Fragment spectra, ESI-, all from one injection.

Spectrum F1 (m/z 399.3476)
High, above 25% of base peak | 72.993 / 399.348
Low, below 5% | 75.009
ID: The ion is C24H47O4-. Likely class: Fatty Acyls.
Peaks: 72.993: C2HO3-; 75.009: C2H3O3-; 399.348: C24H47O4- precursor

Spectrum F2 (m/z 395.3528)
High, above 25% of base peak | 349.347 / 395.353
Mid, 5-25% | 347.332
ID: The ion is C25H47O3-. Likely class: Fatty Acyls.
Peaks: 347.332: C24H43O- loss of CH4O2; 349.347: C24H45O- loss of CH2O2; 395.353: C25H47O3- precursor

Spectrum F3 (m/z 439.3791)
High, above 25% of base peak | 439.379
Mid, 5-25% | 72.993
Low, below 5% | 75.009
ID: Ion C27H51O4-, likely [M-H]- of C27H52O4; structure open.
Peaks: 72.993: C2HO3-; 75.009: C2H3O3-; 439.379: C27H51O4- precursor

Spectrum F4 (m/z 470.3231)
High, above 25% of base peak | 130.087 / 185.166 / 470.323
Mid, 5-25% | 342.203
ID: Ion C24H44N3O6-, likely [M-H]- of C24H45N3O6; structure open. This scan alone may not settle the call.
Peaks: 130.087: C6H12NO2-; 185.166: C10H21N2O-; 342.203: C16H28N3O5-; 470.323: C24H44N3O6- precursor

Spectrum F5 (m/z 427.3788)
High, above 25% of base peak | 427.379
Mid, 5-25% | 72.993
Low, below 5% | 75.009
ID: Ion C26H51O4-, likely [M-H]- of C26H52O4; structure open. Likely class: Fatty Acyls.
Possible structures for C26H52O4 [M-H]- (probability): 2,3-dihydroxyhexacosanoic acid, CCCCCCCCCCCCCCCCCCCCCCCC(O)C(O)C(=O)O, p=35%; 2-(2-hydroxytetracosoxy)acetic acid, CCCCCCCCCCCCCCCCCCCCCCC(O)COCC(=O)O, p=9%; 2,2-didodecoxyethene-1,1-diol, CCCCCCCCCCCCOC(OCCCCCCCCCCCC)=C(O)O, p=4%; 2-(1-octoxyhexadecoxy)acetic acid, CCCCCCCCCCCCCCCC(OCCCCCCCC)OCC(=O)O, p=4%; something else, p=48%
Peaks: 72.993: C2HO3-; 75.009: C2H3O3-; 427.379: C26H51O4- precursor

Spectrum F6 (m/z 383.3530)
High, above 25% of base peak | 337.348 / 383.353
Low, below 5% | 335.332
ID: The ion is C24H47O3-. Likely class: Fatty Acyls.
Peaks: 335.332: C23H43O- loss of CH4O2; 337.348: C23H45O- loss of CH2O2; 383.353: C24H47O3- precursor

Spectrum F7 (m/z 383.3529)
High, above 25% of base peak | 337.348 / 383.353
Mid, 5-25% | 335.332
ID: The ion is C24H47O3-. Likely class: Fatty Acyls.
Peaks: 335.332: C23H43O- loss of CH4O2; 337.348: C23H45O- loss of CH2O2; 383.353: C24H47O3- precursor

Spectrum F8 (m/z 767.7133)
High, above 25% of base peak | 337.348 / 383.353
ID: The ion is C48H95O6-. Likely class: Fatty Acyls.
Peaks: 337.348: C23H45O-; 383.353: C24H47O3-

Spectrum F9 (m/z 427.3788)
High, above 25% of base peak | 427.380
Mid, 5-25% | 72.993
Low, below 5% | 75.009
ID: Ion C26H51O4-, likely [M-H]- of C26H52O4; structure open. Likely class: Fatty Acyls.
Possible structures for C26H52O4 [M-H]- (probability): 2,3-dihydroxyhexacosanoic acid, CCCCCCCCCCCCCCCCCCCCCCCC(O)C(O)C(=O)O, p=35%; 2-(2-hydroxytetracosoxy)acetic acid, CCCCCCCCCCCCCCCCCCCCCCC(O)COCC(=O)O, p=9%; 2,2-didodecoxyethene-1,1-diol, CCCCCCCCCCCCOC(OCCCCCCCCCCCC)=C(O)O, p=4%; 2-(1-octoxyhexadecoxy)acetic acid, CCCCCCCCCCCCCCCC(OCCCCCCCC)OCC(=O)O, p=4%; something else, p=48%
Peaks: 72.993: C2HO3-; 75.009: C2H3O3-; 427.380: C26H51O4- precursor

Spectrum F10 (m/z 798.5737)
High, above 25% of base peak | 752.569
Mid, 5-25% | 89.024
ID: Best ion formula, uncertain: C44H80NO11-.
Peaks: 89.024: C3H5O3-; 752.569: C43H78NO9- loss of CH2O2

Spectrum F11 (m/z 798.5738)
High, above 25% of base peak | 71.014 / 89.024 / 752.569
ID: Best ion formula, uncertain: C44H80NO11-.
Peaks: 71.014: C3H3O2-; 89.024: C3H5O3-; 752.569: C43H78NO9- loss of CH2O2

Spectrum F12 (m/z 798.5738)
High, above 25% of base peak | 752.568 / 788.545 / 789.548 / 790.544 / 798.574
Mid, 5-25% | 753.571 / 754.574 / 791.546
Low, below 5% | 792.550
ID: The ion is C44H80NO11-. This scan alone may not settle the call. Much of the strong signal is not assigned to this ion.

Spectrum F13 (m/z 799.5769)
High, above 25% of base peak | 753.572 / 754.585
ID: The ion is C44H80NO11-. What was isolated is the M+1 isotope of that ion.

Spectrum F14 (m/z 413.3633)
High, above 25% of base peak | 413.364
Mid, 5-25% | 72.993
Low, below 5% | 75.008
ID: The ion is C25H49O4-.
Peaks: 72.993: C2HO3-; 75.008: C2H3O3-; 413.364: C25H49O4- precursor

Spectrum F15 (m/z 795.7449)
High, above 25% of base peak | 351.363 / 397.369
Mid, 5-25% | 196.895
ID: Best ion formula, uncertain: C50H99O6-.
Peaks: 351.363: C24H47O-; 397.369: C25H49O3-

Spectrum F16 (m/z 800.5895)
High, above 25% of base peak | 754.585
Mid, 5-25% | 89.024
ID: The ion is C44H82NO11-. Likely class: Sphingolipids.
Peaks: 89.024: C3H5O3-; 754.585: C43H80NO9- loss of CH2O2

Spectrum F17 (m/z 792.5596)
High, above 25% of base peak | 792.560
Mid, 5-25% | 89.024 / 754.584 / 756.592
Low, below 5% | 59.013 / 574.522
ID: A weak lead: HexCer 37:2;O3, C43H81NO9, [M+Cl]-. What was isolated is the M+2 isotope of that ion.

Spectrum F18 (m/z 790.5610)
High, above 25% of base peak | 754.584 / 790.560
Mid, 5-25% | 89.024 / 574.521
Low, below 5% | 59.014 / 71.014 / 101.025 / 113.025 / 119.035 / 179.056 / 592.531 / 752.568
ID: Likely the lipid HexCer 37:2;O3 (C43H81NO9, [M+Cl]-).
Peaks: 59.014: C2H3O2-; 71.014: C3H3O2-; 89.024: C3H5O3-; 101.025: C4H5O3-; 113.025: C5H5O3-; 119.035: C4H7O4-; 179.056: C6H11O6-; 574.521: C37H68NO3-; 592.531: C37H70NO4-; 754.584: C43H80NO9- loss of HCl; 790.560: C43H81ClNO9- precursor

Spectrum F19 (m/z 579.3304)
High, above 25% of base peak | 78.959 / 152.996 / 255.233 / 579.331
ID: Likely the lipid PA 25:1;O2 (C28H53O10P, [M-H]-).
Peaks: 78.959: O3P-; 152.996: C3H6O5P-; 255.233: C16H31O2-; 579.331: C28H52O10P- precursor
